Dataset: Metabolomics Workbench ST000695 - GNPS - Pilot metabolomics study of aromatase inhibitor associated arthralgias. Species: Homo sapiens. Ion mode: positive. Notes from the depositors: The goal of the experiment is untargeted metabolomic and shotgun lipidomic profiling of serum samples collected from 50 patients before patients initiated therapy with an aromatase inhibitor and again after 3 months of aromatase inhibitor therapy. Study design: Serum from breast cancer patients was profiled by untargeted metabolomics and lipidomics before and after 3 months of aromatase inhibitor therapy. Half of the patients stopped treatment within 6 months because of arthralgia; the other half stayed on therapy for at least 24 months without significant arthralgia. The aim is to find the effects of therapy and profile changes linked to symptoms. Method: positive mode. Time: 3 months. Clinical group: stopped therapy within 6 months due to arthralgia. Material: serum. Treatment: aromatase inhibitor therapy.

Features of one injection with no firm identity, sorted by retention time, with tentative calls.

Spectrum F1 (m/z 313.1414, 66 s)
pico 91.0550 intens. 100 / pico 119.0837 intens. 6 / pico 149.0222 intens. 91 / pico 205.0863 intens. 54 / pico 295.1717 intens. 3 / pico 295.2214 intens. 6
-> Peaks explained: 149.0222 C8H5O3+, 91.0550 C7H7+. [M+H]+ of C19H20O4; a weak lead is Benzyl butyl phthalate, CCCCOC(=O)c1ccccc1C(=O)OCc1ccccc1 or something close to it. Likely class: Benzene and substituted derivatives.
Possible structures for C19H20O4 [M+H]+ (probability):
- Benzyl butyl phthalate, CCCCOC(=O)c1ccccc1C(=O)OCc1ccccc1 0.51
- none of these 0.49

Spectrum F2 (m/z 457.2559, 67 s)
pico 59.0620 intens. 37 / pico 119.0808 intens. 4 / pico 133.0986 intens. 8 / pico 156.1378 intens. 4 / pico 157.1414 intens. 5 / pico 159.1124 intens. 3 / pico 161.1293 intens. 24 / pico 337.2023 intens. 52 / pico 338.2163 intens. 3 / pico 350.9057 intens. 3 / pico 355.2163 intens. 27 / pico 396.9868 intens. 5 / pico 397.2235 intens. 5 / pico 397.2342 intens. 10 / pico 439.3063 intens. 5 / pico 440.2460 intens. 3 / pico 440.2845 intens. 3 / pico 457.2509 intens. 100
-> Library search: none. No confident formula. Precursor loses C2H4O2 to 397.2342. Low-mass fragments fit 119.0808 C4H11N2O2+.

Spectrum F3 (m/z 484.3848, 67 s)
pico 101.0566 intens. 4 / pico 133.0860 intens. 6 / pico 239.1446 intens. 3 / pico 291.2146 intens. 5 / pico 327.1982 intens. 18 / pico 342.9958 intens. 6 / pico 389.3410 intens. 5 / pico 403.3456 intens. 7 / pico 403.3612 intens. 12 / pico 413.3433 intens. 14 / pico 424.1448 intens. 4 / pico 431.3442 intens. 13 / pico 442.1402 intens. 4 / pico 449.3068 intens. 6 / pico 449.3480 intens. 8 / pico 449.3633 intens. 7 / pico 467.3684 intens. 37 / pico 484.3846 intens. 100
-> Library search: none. No confident formula. Precursor loses H2O + NH3 to 449.3480.

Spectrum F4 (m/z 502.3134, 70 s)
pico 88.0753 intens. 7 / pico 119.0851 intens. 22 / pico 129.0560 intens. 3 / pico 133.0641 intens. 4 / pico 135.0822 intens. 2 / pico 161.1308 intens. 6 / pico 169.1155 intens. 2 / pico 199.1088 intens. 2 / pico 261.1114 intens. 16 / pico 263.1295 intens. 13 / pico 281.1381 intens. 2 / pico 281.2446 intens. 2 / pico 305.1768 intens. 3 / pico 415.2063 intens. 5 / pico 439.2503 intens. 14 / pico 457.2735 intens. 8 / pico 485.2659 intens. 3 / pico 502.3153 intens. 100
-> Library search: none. No confident formula. Low-mass fragments fit 119.0851 C9H11+, 88.0753 C4H10NO+.

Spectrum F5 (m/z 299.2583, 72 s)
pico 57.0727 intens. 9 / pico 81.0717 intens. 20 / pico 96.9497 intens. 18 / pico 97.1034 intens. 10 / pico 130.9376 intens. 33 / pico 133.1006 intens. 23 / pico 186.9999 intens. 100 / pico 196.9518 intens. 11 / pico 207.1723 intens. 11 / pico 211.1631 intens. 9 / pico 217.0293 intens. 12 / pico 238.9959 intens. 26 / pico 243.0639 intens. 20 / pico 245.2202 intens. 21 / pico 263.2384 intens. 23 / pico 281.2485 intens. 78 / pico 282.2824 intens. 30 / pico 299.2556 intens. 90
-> Fragments: 281.2485 C18H33O2+, 263.2384 C18H31O+, 133.1006 C10H13+. Ion formula probably C18H35O3+.

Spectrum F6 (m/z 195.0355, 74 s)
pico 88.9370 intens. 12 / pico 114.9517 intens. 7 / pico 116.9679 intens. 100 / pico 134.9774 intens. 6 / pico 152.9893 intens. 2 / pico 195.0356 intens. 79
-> Likely inorganic or metal-containing ion.

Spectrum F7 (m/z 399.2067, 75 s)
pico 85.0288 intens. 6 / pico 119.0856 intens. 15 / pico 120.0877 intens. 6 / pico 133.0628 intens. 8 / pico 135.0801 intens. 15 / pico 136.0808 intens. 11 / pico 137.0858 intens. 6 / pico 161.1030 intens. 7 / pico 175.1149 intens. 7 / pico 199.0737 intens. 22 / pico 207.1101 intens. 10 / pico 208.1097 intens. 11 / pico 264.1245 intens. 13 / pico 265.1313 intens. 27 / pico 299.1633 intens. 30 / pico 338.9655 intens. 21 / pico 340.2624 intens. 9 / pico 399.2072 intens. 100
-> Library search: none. No confident formula. Low-mass fragments fit 119.0856 C9H11+, 85.0288 C4H5O2+.

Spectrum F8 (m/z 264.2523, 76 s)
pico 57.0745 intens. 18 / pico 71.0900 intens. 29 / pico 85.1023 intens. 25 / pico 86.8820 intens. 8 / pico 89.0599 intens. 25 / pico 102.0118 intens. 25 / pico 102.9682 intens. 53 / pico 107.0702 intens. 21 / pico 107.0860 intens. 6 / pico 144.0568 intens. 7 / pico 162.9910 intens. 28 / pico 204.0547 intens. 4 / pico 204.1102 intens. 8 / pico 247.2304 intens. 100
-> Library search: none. No confident formula. Low-mass fragments fit 107.0702 C4H11O3+.
